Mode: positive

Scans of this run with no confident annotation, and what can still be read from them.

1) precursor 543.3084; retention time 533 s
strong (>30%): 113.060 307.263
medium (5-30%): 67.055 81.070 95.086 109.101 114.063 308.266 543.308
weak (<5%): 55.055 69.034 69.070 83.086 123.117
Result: Low-mass fragments fit 113.060 C6H9O2+, 109.101 C8H13+, 95.086 C7H11+, 81.070 C6H9+, 67.055 C5H7+. Formula: undetermined. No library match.

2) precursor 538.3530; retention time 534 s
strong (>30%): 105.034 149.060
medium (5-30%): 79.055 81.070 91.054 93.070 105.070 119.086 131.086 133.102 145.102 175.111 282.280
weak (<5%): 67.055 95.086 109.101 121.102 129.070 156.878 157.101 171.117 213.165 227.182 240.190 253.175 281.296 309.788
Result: Ion formula probably C33H48NO5+. Confidence 0.64.
Assigned peaks: 79.055 C6H7+ | 81.070 C6H9+ | 91.054 C7H7+ | 93.070 C7H9+ | 105.034 C7H5O+ | 105.070 C8H9+ | 119.086 C9H11+ | 121.102 C9H13+ | 131.086 C10H11+ | 133.102 C10H13+ | 145.102 C11H13+ | 149.060 C9H9O2+ | 157.101 C12H13+ | 171.117 C13H15+ | 175.111 C12H15O+ | 213.165 C16H21+ | 282.280 C18H36NO+

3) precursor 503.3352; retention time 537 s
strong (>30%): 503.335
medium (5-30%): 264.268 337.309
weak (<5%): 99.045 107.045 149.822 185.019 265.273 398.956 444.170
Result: Ion formula probably C28H48NaO6+. This ion alone may not settle the call.

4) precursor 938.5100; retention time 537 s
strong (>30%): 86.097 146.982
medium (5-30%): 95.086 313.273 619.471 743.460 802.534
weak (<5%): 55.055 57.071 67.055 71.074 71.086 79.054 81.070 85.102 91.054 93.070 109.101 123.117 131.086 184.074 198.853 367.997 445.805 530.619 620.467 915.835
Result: Low-mass fragments fit 95.086 C7H11+, 86.097 C5H12N+. Formula: undetermined. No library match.

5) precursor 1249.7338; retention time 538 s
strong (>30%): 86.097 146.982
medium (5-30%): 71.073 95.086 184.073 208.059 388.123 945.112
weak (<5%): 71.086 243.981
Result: Ion formula C60H110N2NaO23+; adduct and structure open. Class: Sphingolipids. This ion alone may not settle the call. Confidence 0.92.
Assigned peaks: 86.097 C5H12N+ | 95.086 C7H11+ | 184.073 C10H11NNaO+ | 208.059 C8H11NNaO4+ | 388.123 C14H23NNaO10+

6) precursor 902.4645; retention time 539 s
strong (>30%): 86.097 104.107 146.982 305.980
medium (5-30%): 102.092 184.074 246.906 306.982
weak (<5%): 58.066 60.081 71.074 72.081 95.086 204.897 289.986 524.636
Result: Low-mass fragments fit 104.107 C5H14NO+, 102.092 C5H12NO+, 86.097 C5H12N+. Often a marker: 104.107 (choline); isomers are possible. Formula: undetermined. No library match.

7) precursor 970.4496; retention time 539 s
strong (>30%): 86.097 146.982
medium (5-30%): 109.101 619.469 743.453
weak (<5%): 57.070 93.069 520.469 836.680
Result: Low-mass fragments fit 109.101 C8H13+, 86.097 C5H12N+. Often a marker: 86.097 (leucine or isoleucine immonium); isomers are possible. Formula: undetermined. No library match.

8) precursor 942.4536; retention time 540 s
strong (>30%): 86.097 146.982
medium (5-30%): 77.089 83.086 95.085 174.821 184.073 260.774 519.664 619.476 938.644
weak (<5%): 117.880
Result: Low-mass fragments fit 95.085 C7H11+, 86.097 C5H12N+, 83.086 C6H11+. Formula: undetermined. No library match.

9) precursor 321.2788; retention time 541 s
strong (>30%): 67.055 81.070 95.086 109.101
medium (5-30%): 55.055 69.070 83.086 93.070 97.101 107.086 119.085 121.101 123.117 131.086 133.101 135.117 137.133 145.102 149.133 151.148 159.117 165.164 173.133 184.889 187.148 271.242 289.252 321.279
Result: A weak lead: FA 20:2;O methyl ester, C21H38O3, [M+H-H2O]+. Confidence 0.84.
Assigned peaks: 55.055 C4H7+ | 67.055 C5H7+ | 69.070 C5H9+ | 81.070 C6H9+ | 83.086 C6H11+ | 93.070 C7H9+ | 95.086 C7H11+ | 97.101 C7H13+ | 107.086 C8H11+ | 109.101 C8H13+ | 119.085 C9H11+ | 121.101 C9H13+ | 123.117 C9H15+ | 131.086 C10H11+ | 133.101 C10H13+ | 135.117 C10H15+ | 137.133 C10H17+ | 145.102 C11H13+ | 149.133 C11H17+ | 151.148 C11H19+ | 159.117 C12H15+ | 165.164 C12H21+ | 173.133 C13H17+ | 271.242 C20H31+ (loss of CH6O2) | 289.252 C20H33O+ (loss of CH4O) | 321.279 C21H37O2+ (precursor)

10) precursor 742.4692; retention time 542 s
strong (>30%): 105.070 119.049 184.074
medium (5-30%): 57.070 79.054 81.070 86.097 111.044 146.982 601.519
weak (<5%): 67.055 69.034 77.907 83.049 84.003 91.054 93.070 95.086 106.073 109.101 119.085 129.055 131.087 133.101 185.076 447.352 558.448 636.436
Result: Low-mass fragments fit 111.044 C6H7O2+, 105.070 C8H9+, 86.097 C5H12N+, 81.070 C6H9+, 79.054 C6H7+, 57.070 C4H9+. Formula: undetermined. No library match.

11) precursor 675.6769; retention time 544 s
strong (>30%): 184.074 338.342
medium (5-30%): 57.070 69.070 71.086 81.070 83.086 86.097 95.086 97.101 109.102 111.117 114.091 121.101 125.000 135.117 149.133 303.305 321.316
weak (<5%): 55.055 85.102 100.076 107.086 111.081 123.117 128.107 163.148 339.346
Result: Possibly a dimer of the ion at 338.342. Low-mass fragments fit 149.133 C11H17+, 135.117 C10H15+, 121.101 C9H13+, 114.091 C6H12NO+, 111.117 C8H15+, 109.102 C8H13+, 97.101 C7H13+, 95.086 C7H11+, 86.097 C5H12N+, 83.086 C6H11+, 81.070 C6H9+, 71.086 C5H11+, 69.070 C5H9+, 57.070 C4H9+. Formula: undetermined. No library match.

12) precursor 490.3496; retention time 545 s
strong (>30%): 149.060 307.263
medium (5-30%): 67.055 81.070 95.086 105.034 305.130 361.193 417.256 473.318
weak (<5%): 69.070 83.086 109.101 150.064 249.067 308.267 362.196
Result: Low-mass fragments fit 95.086 C7H11+, 81.070 C6H9+, 67.055 C5H7+. Formula: undetermined. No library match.

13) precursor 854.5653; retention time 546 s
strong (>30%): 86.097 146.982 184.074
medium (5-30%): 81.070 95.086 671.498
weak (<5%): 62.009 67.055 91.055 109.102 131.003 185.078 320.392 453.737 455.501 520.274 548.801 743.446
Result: Ion formula probably C48H82NNaO8P+. Confidence 0.81.
Assigned peaks: 67.055 C5H7+ | 81.070 C6H9+ | 86.097 C5H12N+ | 95.086 C7H11+ | 146.982 C2H5NaO4P+

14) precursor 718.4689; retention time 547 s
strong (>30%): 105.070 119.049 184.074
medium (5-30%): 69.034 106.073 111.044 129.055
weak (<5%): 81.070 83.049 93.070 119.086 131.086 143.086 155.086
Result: Low-mass fragments fit 129.055 C6H9O3+, 111.044 C6H7O2+, 105.070 C8H9+, 69.034 C4H5O+. Ranked ion formulas (unconfirmed): C44H64NO7+ (93% of fragment height). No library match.

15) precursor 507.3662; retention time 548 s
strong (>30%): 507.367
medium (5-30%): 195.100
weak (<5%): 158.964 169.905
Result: Ion formula probably C28H52NaO6+. Confidence 0.90.
Assigned peaks: 195.100 C9H16NaO3+ | 507.367 C28H52NaO6+ (precursor)

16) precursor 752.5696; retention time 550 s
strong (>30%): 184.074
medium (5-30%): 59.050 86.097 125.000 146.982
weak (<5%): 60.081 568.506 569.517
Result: Low-mass fragments fit 86.097 C5H12N+, 59.050 C3H7O+. Formula: undetermined. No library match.

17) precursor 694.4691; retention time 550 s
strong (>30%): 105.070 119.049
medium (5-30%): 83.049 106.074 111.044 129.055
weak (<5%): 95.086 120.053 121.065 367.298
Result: Low-mass fragments fit 129.055 C6H9O3+, 111.044 C6H7O2+, 105.070 C8H9+, 83.049 C5H7O+. Formula: undetermined. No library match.

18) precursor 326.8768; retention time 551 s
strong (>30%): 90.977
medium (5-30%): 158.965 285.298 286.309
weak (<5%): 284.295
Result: Likely salt cluster ion: C2H6O6Cl2Na4K+. Confidence 0.97.

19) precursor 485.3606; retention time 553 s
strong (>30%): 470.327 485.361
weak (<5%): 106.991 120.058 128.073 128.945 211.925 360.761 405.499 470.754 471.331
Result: Ion formula C29H50NaO4+; adduct and structure open. This ion alone may not settle the call.
